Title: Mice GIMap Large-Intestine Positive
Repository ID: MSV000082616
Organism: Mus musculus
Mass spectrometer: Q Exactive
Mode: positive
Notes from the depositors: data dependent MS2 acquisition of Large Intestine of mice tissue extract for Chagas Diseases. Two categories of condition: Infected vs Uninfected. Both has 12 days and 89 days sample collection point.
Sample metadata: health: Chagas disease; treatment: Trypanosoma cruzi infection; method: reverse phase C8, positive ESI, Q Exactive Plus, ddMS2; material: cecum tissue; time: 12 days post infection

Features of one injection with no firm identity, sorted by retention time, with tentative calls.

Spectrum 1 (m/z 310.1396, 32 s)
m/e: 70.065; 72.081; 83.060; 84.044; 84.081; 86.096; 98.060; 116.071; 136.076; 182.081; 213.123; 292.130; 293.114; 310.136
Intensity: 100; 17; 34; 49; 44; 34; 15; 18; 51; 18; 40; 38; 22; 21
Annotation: Mass differences fit NH3 to 293.114, H2O to 292.130. Tentatively Gln-Tyr, NC(=O)CCC(N)C(=O)NC(Cc1ccc(O)cc1)C(=O)O or a related isomer (C14H19N3O5, [M+H]+). Likely class: Carboxylic acids and derivatives.
Possible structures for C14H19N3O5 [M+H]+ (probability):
  Gln-Tyr, NC(=O)CCC(N)C(=O)NC(Cc1ccc(O)cc1)C(=O)O: 0.68
  none of these: 0.32

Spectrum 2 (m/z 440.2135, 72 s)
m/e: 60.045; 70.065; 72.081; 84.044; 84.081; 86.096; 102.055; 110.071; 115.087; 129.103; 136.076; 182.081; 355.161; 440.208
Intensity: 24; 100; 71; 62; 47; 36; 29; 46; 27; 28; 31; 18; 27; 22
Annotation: Fragments with one fitting formula: 110.071 C5H8N3+, 84.081 C5H10N+, 84.044 C4H6NO+, 72.081 C4H10N+, 70.065 C4H8N+. Possible markers: 110.071 (histidine immonium), 84.081 (lysine or pipecolate immonium), 84.044 (glutamate or glutamine fragment). Tentative formulas, best first: C19H30N5O7+ (100% of fragment height).

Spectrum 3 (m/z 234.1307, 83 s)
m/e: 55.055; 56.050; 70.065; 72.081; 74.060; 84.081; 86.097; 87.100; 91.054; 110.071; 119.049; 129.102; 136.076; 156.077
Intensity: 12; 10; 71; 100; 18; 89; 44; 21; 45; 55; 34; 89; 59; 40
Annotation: Fragments with one fitting formula: 129.102 C6H13N2O+, 110.071 C5H8N3+, 84.081 C5H10N+, 72.081 C4H10N+, 70.065 C4H8N+. Possible markers: 110.071 (histidine immonium), 84.081 (lysine or pipecolate immonium), 70.065 (proline immonium).

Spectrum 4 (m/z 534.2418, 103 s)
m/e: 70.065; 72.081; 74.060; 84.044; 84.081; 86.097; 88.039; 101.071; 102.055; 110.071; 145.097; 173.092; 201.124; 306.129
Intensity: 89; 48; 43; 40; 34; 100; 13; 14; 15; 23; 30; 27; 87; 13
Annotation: Peaks explained: 201.124 C9H17N2O3+, 86.097 C5H12N+, 84.044 C4H6NO+, 74.060 C3H8NO+, 72.081 C4H10N+, 70.065 C4H8N+. Tentative composition C21H36N5O11+.

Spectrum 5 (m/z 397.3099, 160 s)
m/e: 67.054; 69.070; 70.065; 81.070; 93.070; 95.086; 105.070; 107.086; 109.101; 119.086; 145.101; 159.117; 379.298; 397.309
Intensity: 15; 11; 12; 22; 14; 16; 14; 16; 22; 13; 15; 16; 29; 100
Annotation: Fragments with one fitting formula: 159.117 C12H15+, 109.101 C8H13+, 107.086 C8H11+, 95.086 C7H11+, 81.070 C6H9+.

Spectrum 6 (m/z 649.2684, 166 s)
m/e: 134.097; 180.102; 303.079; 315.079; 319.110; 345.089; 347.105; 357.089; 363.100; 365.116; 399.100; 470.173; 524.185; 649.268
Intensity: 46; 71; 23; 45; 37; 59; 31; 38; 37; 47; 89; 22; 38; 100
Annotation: Fragments with one fitting formula: 134.097 C9H12N+.

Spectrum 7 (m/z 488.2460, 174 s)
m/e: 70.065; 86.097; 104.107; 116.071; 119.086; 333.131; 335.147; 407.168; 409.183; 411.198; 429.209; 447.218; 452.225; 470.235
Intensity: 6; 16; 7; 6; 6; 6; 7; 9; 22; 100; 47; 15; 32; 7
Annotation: Mass differences fit 2 H2O to 452.225. Fragments with one fitting formula: 119.086 C9H11+, 116.071 C5H10NO2+, 104.107 C5H14NO+, 86.097 C5H12N+, 70.065 C4H8N+.

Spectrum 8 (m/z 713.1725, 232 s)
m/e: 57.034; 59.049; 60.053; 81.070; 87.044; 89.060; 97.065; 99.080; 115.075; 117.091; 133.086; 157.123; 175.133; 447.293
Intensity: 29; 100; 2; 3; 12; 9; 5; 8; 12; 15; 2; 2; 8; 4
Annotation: Fragments with one fitting formula: 117.091 C6H13O2+, 115.075 C6H11O2+, 87.044 C4H7O2+, 59.049 C3H7O+, 57.034 C3H5O+. Tentative formulas, best first: C34H33O17+ (86% of fragment height). The first would be C34H32O17 as [M+H]+.

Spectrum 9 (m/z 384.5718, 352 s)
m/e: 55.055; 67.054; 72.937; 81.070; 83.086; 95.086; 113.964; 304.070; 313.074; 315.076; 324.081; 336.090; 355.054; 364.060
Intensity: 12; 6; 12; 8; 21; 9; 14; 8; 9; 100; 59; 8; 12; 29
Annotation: Fragments with one fitting formula: 95.086 C7H11+, 83.086 C6H11+, 81.070 C6H9+, 67.054 C5H7+, 55.055 C4H7+.

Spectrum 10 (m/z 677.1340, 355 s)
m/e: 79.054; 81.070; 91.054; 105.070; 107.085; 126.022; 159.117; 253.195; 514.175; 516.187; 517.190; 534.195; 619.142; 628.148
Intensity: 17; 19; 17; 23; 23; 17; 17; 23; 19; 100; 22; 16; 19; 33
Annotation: Fragments with one fitting formula: 159.117 C12H15+, 107.085 C8H11+, 105.070 C8H9+, 91.054 C7H7+, 81.070 C6H9+. Possible markers: 91.054 (benzyl or tropylium).
